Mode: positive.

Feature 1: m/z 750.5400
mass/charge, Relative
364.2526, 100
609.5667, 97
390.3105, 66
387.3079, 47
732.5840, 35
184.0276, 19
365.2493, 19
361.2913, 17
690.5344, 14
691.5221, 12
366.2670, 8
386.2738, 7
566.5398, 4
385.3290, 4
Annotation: Best ion formula, uncertain: C43H77NO7P+. A better scan would help confirm this. Observed at 54.4 min.

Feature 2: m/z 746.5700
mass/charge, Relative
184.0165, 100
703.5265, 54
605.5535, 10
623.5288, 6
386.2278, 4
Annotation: Tentatively the lipid PC 33:1 (C41H80NO8P, [M+H]+). A better scan would help confirm this. Confidence 0.66. Observed at 54.4 min.
Assigned peaks: 184.0165 C7H7NO3P+ | 605.5535 C39H73O4+ | 703.5265 C39H76O8P+

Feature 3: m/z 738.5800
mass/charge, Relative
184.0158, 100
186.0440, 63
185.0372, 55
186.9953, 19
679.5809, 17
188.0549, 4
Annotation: Candidate ion formulas, none certain: C43H81NO6P+ 0.49. Observed at 54.4 min.

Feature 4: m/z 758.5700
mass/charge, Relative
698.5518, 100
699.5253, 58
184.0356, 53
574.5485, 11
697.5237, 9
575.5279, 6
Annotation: Tentatively the lipid PC 34:2 (C42H80NO8P, [M+H]+). A better scan would help confirm this. Confidence 0.67. Observed at 54.5 min.
Assigned peaks: 698.5518 C40H77NO6P+

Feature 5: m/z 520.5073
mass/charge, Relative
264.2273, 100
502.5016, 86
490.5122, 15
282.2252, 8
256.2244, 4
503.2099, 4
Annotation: The ion is C34H66NO2+. A better scan would help confirm this. Observed at 54.5 min.

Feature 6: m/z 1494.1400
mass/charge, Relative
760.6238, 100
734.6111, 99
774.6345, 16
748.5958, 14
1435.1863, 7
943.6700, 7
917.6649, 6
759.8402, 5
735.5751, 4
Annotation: Best ion formula, uncertain: C80H164N2NaO16P2+. Another ion of the same compound would help confirm this. Some main peaks are unassigned, so the spectrum may be mixed. Observed at 54.8 min.

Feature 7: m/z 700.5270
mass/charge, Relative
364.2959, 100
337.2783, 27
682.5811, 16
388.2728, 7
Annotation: The ion is C39H75NO7P+. A better scan would help confirm this. Confidence 0.97. Observed at 54.9 min.
Assigned peaks: 337.2783 C24H35N+• | 364.2959 C23H40O3+•

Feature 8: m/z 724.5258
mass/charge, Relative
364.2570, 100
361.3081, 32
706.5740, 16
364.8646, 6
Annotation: The ion is C41H75NO7P+. A better scan would help confirm this. Some main peaks are unassigned, so the spectrum may be mixed. Observed at 55.0 min.

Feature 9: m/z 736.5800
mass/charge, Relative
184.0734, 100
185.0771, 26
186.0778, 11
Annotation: Tentatively the lipid PC O-32:0;O (C40H82NO8P, [M+H]+). Confidence 0.83. Observed at 55.2 min.
Assigned peaks: 184.0734 C5H15NO4P+

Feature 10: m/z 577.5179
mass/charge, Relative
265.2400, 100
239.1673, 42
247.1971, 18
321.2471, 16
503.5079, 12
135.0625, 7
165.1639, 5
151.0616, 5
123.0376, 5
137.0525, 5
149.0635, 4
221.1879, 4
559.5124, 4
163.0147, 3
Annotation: The ion is C37H69O4+. A better scan would help confirm this. Observed at 55.3 min.

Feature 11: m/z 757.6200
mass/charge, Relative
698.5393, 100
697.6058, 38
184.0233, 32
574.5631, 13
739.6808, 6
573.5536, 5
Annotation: The ion is C43H86N2O6P+. A better scan would help confirm this. Observed at 55.3 min.

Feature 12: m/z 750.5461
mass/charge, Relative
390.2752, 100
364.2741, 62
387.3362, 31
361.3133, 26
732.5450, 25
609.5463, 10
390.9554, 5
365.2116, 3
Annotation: The ion is C43H77NO7P+. A better scan would help confirm this. Confidence 0.96. Observed at 55.4 min.
Assigned peaks: 390.2752 C24H38O4+•

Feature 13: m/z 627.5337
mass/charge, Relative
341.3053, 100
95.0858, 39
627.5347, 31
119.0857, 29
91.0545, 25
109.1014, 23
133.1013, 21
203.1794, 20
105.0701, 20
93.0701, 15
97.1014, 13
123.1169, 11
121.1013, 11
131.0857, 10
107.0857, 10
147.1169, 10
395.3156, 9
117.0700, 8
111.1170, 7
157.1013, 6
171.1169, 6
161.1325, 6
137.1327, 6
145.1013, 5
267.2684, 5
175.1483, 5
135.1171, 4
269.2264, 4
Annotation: Best ion formula, uncertain: C41H71O4+. Observed at 55.7 min.
Assigned peaks: 91.0545 C7H7+ | 93.0701 C7H9+ | 95.0858 C7H11+ | 97.1014 C7H13+ | 105.0701 C8H9+ | 107.0857 C8H11+ | 109.1014 C8H13+ | 111.1170 C8H15+ | 117.0700 C9H9+ | 119.0857 C9H11+ | 121.1013 C9H13+ | 123.1169 C9H15+ | 131.0857 C10H11+ | 133.1013 C10H13+ | 135.1171 C10H15+ | 137.1327 C10H17+ | 145.1013 C11H13+ | 147.1169 C11H15+ | 157.1013 C12H13+ | 161.1325 C12H17+ | 171.1169 C13H15+ | 175.1483 C13H19+ | 203.1794 C15H23+ | 267.2684 C18H35O+ | 269.2264 C20H29+ | 341.3053 C21H41O3+ | 395.3156 C24H43O4+ | 627.5347 C41H71O4+ (precursor)

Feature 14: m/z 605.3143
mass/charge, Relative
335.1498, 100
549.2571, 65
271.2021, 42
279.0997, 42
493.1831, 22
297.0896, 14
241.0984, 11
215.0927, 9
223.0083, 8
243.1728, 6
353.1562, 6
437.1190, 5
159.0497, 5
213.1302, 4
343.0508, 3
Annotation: The ion is C33H51O6P2+. A better scan would help confirm this. Observed at 56.0 min.

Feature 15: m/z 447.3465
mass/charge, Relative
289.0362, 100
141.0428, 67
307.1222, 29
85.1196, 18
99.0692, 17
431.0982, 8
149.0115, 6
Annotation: Best ion formula, uncertain: C28H47O4+. A better scan would help confirm this. Some main peaks are unassigned, so the spectrum may be mixed. Observed at 56.0 min.

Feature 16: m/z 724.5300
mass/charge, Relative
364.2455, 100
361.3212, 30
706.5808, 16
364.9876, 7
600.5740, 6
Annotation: The ion is C41H75NO7P+. A better scan would help confirm this. Observed at 56.1 min.

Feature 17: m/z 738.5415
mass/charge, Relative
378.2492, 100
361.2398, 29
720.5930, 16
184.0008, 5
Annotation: Best ion formula, uncertain: C42H77NO7P+. A better scan would help confirm this. Observed at 56.1 min.

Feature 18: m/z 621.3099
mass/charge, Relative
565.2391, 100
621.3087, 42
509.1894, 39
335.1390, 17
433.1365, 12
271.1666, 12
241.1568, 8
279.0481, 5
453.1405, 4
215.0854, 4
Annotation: The ion is C33H51O7P2+. A better scan would help confirm this. Observed at 56.2 min.

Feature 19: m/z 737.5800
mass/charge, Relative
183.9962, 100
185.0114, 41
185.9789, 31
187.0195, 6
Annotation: Candidate ion formulas, none certain: C39H82N2O8P+ 0.55. The first would be C39H81N2O8P as [M+H]+. Observed at 56.2 min.

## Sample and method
Organism or sample type: Mus musculus
Mass spectrometer: LTQ Orbitrap Velos
Method: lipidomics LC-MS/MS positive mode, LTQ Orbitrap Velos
Time: 2 days
Material: lung
Data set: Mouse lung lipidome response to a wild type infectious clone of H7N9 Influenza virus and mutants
Tags: omics, lipidomics, H7N9
Accession: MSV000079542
